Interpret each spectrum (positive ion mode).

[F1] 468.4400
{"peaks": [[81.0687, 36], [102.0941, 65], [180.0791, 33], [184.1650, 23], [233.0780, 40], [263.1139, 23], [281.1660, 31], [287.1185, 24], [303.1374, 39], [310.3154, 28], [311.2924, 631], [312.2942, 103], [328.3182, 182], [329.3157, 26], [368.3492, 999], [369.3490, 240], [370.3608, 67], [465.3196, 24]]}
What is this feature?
[M+H]+ of C29H57NO3; a weak lead is CCCCCCCCCCCCCCCCCC(=O)OCCN1C(C)(C)CC(O)CC1(C)C or something close to it. Class: Fatty Acyls. Confidence 0.62. Eluted at 5.8 min.
Candidates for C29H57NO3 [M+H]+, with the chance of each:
  CCCCCCCCCCCCCCCCCC(=O)OCCN1C(C)(C)CC(O)CC1(C)C (62%)
  none of these (38%)
Assigned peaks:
  311.2924 C20H39O2+ (C9H19NO lost)
  328.3182 C20H42NO2+ (C9H16O lost)
  368.3492 C23H46NO2+ (C6H12O lost)
  369.3490 C27H45+ (C2H13NO3 lost)

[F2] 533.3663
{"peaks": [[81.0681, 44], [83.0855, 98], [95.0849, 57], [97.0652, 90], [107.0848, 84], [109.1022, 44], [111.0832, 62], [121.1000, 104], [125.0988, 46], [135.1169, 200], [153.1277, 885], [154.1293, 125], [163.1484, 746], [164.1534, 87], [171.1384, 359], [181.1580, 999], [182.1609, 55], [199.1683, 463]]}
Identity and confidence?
[M+H]+ of C28H52O9; a weak lead is CCCCCCCCCC(CC(=O)OC(CCCCCCC)CC(=O)O)OC1OC(C)C(O)C(O)C1O or something close to it. Class: Fatty Acyls. Confidence 0.52. Eluted at 5.9 min.
Candidates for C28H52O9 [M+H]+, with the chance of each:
  CCCCCCCCCC(CC(=O)OC(CCCCCCC)CC(=O)O)OC1OC(C)C(O)C(O)C1O (26%)
  CCCCCCCCCC(CC(=O)O)OC(=O)CC(CCCCCCC)OC1OC(C)C(O)C(O)C1O (18%)
  none of these (56%)
Assigned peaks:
  81.0681 C6H9+
  83.0855 C6H11+
  95.0849 C7H11+
  97.0652 C6H9O+
  107.0848 C8H11+
  109.1022 C8H13+
  121.1000 C9H13+
  135.1169 C10H15+
  153.1277 C10H17O+
  163.1484 C12H19+
  171.1384 C10H19O2+
  181.1580 C12H21O+
  199.1683 C12H23O2+

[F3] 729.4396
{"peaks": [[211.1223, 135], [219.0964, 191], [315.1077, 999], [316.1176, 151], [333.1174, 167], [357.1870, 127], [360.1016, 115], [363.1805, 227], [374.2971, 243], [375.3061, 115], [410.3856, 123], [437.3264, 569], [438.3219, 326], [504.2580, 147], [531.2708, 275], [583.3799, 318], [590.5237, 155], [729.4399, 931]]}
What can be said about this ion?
C36H66NaO13+; most likely C36H66O13 as [M+Na]+. No structure assigned. A better scan would help confirm this. Confidence 0.79. Eluted at 6.0 min.
Candidates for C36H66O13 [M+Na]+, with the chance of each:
  CCCCCCCCCCCC(CC(=O)OC(CCCCCCC)CC(=O)O)OC1OC(C)C(O)C(O)C1OC1OC(C)C(O)C(O)C1O (in silico) (14%)
  none of these (86%)
Assigned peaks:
  583.3799 C30H56NaO9+ (C6H10O4 lost)
  729.4399 precursor

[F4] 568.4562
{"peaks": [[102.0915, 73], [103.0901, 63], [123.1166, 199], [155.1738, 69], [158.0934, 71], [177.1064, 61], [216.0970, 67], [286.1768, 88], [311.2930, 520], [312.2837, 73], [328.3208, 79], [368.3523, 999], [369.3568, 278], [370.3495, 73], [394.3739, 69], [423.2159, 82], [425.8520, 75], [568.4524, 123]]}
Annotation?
C33H62NO6+; most likely C33H61NO6 as [M+H]+. No structure assigned. A better scan would help confirm this. Confidence 0.70. Eluted at 6.0 min.
Candidates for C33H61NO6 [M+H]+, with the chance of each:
  CCCCCCCCCCCCCCCCCC(=O)OCCN1C(C)(C)CC(OC(=O)CCC(=O)O)CC1(C)C (in silico) (14%)
  none of these (86%)
Assigned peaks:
  102.0915 C5H12NO+
  123.1166 C9H15+
  311.2930 C20H39O2+
  328.3208 C20H42NO2+
  368.3523 C23H46NO2+
  568.4524 precursor

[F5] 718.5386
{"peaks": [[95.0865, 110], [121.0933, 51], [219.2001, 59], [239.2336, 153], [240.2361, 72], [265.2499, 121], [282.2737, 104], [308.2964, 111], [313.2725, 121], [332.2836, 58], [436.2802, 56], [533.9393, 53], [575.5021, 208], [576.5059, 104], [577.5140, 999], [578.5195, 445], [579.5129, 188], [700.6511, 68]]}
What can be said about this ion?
A weak lead: PE 34:1, C39H76NO8P, [M+H]+. Confidence 0.70. Eluted at 6.0 min.
Assigned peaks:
  95.0865 C7H11+
  265.2499 C18H33O+
  308.2964 C20H38NO+
  313.2725 C19H37O3+
  436.2802 C21H43NO6P+
  575.5021 C37H67O4+ (C2H10NO4P lost)
  579.5129 C33H72O5P+ (C6H5NO3 lost)

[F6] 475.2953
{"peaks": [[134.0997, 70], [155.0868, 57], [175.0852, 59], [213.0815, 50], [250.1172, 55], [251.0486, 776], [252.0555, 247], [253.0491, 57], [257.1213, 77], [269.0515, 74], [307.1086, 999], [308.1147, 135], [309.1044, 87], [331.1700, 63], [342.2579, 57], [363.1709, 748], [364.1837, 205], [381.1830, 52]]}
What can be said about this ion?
Tentatively bis(2,4-ditert-butylphenyl) hydrogen phosphate, CC(C)(C)c1ccc(OP(=O)(O)Oc2ccc(C(C)(C)C)cc2C(C)(C)C)c(C(C)(C)C)c1 (C28H43O4P, [M+H]+). Class: Organic phosphoric acids and derivatives. A better scan would help confirm this. Confidence 0.54. Eluted at 6.2 min.
Candidates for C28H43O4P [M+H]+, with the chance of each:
  bis(2,4-ditert-butylphenyl) hydrogen phosphate, CC(C)(C)c1ccc(OP(=O)(O)Oc2ccc(C(C)(C)C)cc2C(C)(C)C)c(C(C)(C)C)c1 (54%)
  none of these (46%)
Assigned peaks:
  155.0868 C12H11+
  307.1086 C16H20O4P+ (C12H24 lost)
  363.1709 C20H28O4P+ (C8H16 lost)

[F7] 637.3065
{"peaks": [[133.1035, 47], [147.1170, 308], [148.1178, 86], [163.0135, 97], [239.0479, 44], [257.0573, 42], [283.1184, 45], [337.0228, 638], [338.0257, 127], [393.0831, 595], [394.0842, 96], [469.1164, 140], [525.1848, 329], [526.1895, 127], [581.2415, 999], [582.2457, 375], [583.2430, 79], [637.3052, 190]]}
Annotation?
Tentative composition C33H51O8P2+. Confidence 0.58. Eluted at 6.3 min.
Candidates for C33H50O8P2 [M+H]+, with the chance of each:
  CC(C)(C)c1ccc(OP2(=O)OCC3(CO2)COP(=O)(Oc2ccc(C(C)(C)C)cc2C(C)(C)C)OC3)c(C(C)(C)C)c1 (47%)
  none of these (53%)
Assigned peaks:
  147.1170 C11H15+
  163.0135 C5H8O4P+
  393.0831 C15H23O8P2+
  469.1164 C21H27O8P2+ (C12H24 lost)
  525.1848 C25H35O8P2+ (C8H16 lost)
  581.2415 C29H43O8P2+ (C4H8 lost)
  637.3052 precursor

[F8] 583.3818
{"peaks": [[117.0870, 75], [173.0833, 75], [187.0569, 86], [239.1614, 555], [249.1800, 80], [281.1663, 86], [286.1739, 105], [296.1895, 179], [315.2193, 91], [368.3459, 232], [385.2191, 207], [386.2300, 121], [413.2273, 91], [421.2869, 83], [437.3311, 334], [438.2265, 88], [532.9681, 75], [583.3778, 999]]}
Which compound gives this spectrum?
C30H56NaO9+; most likely C30H56O9 as [M+Na]+. No structure assigned. Class: Fatty Acyls. A better scan would help confirm this. Confidence 0.89. Eluted at 6.4 min.
Candidates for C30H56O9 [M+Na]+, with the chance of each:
  CCCCCCCCCC(CC(=O)O)OC(=O)CC(CCCCCCCCC)OC1OC(C)C(O)C(O)C1O (40%)
  none of these (60%)
Assigned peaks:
  187.0569 C6H12NaO5+
  249.1800 C14H26NaO2+
  315.2193 C17H31O5+
  437.3311 C26H45O5+ (C4H11NaO4 lost)
  583.3778 precursor

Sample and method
Source: Pseudomonas aeruginosa
Acquired on: microTOF LC
This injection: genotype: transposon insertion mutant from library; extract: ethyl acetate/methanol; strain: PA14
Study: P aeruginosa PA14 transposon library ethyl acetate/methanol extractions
